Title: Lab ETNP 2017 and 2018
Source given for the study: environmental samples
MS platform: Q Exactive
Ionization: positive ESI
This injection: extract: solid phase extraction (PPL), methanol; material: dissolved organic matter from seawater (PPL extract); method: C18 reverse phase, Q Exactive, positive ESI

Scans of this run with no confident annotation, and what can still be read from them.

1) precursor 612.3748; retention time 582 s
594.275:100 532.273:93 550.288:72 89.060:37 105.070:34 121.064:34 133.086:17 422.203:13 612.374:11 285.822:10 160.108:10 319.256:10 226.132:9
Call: Tentative composition C32H54NO10+. The call may need more than this one scan.

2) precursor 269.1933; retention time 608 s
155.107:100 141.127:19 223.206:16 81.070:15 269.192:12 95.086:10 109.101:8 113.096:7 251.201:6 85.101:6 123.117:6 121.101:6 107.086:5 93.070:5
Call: Small ions: 141.127 C9H17O+, 123.117 C9H15+, 121.101 C9H13+, 113.096 C7H13O+, 109.101 C8H13+, 107.086 C8H11+, 95.086 C7H11+, 85.101 C6H13+, 81.070 C6H9+. Formula: undetermined. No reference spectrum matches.

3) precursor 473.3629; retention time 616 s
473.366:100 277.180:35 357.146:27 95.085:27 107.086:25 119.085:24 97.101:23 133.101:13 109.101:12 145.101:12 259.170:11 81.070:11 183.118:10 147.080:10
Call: Small ions: 145.101 C11H13+, 133.101 C10H13+, 119.085 C9H11+, 109.101 C8H13+, 107.086 C8H11+, 97.101 C7H13+, 95.085 C7H11+, 81.070 C6H9+. Formula: undetermined. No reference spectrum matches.

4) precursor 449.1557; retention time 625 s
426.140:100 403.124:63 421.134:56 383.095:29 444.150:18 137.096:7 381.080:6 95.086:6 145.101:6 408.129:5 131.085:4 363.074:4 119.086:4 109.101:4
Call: Small ions: 145.101 C11H13+, 137.096 C9H13O+, 95.086 C7H11+. Formula: undetermined. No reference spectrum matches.

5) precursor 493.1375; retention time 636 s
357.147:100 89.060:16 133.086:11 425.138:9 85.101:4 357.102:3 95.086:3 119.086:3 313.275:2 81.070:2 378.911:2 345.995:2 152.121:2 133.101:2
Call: Small ions: 133.086 C6H13O3+, 89.060 C4H9O2+. Possible markers: 89.060 (polyethylene glycol unit). Ranked ion formulas (unconfirmed): C27H22N2NaO6+ 0.21. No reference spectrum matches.

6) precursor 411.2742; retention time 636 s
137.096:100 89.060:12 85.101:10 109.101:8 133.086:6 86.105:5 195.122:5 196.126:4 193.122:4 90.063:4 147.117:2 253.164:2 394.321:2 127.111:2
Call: Tentative composition C23H39O6+.
Peaks:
  195.122 = C8H19O5+
  137.096 = C9H13O+
  109.101 = C8H13+
  85.101 = C6H13+
Ranked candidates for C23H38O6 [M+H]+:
  CCC1CC(C)C(=O)C=CC(C)=CC(CO)C(CC)OC(=O)CC(O)C(C)C1O, p=0.17
  CCC1CC(C)C(=O)C=CC(C)=CC(C)C(C(C)O)OC(=O)CC(O)C(C)C1O, p=0.07
  CCC1CC(C)C(=O)C=CC2(C)OC2C(C)C(CC)OC(=O)CC(O)C(C)C1O, p=0.06
  not listed, p=0.70

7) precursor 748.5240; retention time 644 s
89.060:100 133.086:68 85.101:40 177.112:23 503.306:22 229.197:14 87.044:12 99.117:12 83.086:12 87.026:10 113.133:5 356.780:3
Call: Small ions: 133.086 C6H13O3+, 113.133 C8H17+, 99.117 C7H15+, 89.060 C4H9O2+, 87.044 C4H7O2+, 85.101 C6H13+, 83.086 C6H11+. Possible markers: 133.086 (polyethylene glycol unit), 89.060 (polyethylene glycol unit). Formula: undetermined. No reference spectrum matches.

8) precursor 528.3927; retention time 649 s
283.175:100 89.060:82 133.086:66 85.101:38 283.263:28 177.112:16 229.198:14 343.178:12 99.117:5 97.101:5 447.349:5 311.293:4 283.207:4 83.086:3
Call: Small ions: 133.086 C6H13O3+, 99.117 C7H15+, 89.060 C4H9O2+, 85.101 C6H13+. Possible markers: 133.086 (polyethylene glycol unit), 89.060 (polyethylene glycol unit). Formula: undetermined. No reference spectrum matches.

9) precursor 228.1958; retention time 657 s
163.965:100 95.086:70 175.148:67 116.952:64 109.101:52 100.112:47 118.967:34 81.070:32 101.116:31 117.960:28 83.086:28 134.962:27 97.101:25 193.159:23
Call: Composition C13H26NO2+; not identified further.
Peaks:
  193.159 = C13H21O+
  175.148 = C13H19+
  109.101 = C8H13+
  100.112 = C6H14N+
  97.101 = C7H13+
  95.086 = C7H11+
  83.086 = C6H11+
  81.070 = C6H9+

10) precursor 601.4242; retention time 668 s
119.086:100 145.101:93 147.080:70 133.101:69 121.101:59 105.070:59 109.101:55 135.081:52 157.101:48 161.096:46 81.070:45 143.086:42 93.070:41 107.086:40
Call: Composition C40H57O4+; not identified further. A better scan would help confirm this.
Peaks:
  161.096 = C11H13O+
  157.101 = C12H13+
  147.080 = C10H11O+
  145.101 = C11H13+
  143.086 = C11H11+
  135.081 = C9H11O+
  133.101 = C10H13+
  121.101 = C9H13+
  119.086 = C9H11+
  109.101 = C8H13+
  107.086 = C8H11+
  105.070 = C8H9+
  93.070 = C7H9+
  81.070 = C6H9+

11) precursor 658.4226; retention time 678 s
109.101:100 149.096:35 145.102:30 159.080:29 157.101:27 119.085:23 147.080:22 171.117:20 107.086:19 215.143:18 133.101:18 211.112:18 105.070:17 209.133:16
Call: Small ions: 171.117 C13H15+, 157.101 C12H13+, 149.096 C10H13O+, 133.101 C10H13+, 119.085 C9H11+, 109.101 C8H13+, 107.086 C8H11+, 105.070 C8H9+. Ranked ion formulas (unconfirmed): C38H61NO6P+ 0.33. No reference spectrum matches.

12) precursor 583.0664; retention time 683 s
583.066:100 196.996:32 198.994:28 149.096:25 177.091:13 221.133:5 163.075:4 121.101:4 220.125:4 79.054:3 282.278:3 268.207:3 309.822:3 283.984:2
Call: Small ions: 149.096 C10H13O+, 121.101 C9H13+, 79.054 C6H7+. Formula: undetermined. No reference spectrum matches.

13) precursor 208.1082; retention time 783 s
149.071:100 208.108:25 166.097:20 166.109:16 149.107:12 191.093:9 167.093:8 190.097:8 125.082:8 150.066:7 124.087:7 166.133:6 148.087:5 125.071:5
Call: C10H14N3O2+; most likely C10H13N3O2 as [M+H]+. No structure assigned.
Peaks:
  208.108 = C10H14N3O2+ (precursor)
  190.097 = C10H12N3O+
  166.109 = C9H14N2O+•
  166.097 = C8H12N3O+
  150.066 = C7H8N3O+
  149.107 = C9H13N2+
  149.071 = C8H9N2O+
  148.087 = C8H10N3+
  125.071 = C6H9N2O+
  124.087 = C6H10N3+
